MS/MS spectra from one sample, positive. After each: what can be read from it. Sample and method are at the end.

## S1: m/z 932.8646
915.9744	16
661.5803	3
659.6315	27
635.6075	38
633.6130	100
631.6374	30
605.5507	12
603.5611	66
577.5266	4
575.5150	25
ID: Best ion formula, uncertain: C59H114NO6+. RT = 29.7 min

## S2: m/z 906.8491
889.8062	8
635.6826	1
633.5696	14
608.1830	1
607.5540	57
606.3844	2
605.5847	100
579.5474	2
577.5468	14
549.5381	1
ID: Best ion formula, uncertain: C57H112NO6+. RT = 29.7 min

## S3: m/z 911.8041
911.8052	100 [C57H108NaO6+ precursor]
655.5646	2 [C41H76NaO4+]
629.5490	8
628.5374	4
627.5328	17 [C39H72NaO4+]
607.5668	9 [C39H75O4+]
606.5550	4
605.5513	16 [C39H73O4+]
599.5018	2 [C37H68NaO4+]
577.5198	2 [C37H69O4+]
ID: Ion C57H108NaO6+, likely [M+Na]+ of C57H108O6; structure open. Likely class: Glycerolipids. (p = 0.87). RT = 29.7 min

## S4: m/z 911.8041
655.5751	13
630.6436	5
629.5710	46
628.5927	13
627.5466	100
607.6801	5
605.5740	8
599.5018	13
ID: Composition C57H108NaO6+; not identified further. This scan alone may not settle the call. RT = 29.8 min

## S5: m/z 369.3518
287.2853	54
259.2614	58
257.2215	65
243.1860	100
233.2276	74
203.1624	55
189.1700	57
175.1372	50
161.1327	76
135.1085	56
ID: Best ion formula, uncertain: C27H45+. This scan alone may not settle the call. Much of the strong signal is not assigned to this ion. RT = 29.8 min

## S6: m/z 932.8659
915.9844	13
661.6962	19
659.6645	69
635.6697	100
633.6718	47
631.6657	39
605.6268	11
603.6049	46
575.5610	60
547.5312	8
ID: Composition C59H114NO6+; not identified further. This scan alone may not settle the call. RT = 29.9 min

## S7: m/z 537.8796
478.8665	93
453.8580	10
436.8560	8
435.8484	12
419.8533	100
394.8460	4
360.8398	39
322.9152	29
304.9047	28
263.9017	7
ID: Likely inorganic or metal-containing ion. (p = 0.80). RT = 29.9 min

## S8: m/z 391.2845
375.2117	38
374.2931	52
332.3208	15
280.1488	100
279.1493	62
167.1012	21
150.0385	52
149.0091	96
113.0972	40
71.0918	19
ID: Best ion formula, uncertain: C24H39O4+. This scan alone may not settle the call. Much of the strong signal is not assigned to this ion. RT = 29.9 min

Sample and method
Instrument: LTQ Velos ETD
Preparation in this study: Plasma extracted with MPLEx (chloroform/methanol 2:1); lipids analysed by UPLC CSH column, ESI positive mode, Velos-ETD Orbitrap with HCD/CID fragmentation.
Run type: pooled QC
Method: LC-MS/MS lipidomics, positive mode
Title: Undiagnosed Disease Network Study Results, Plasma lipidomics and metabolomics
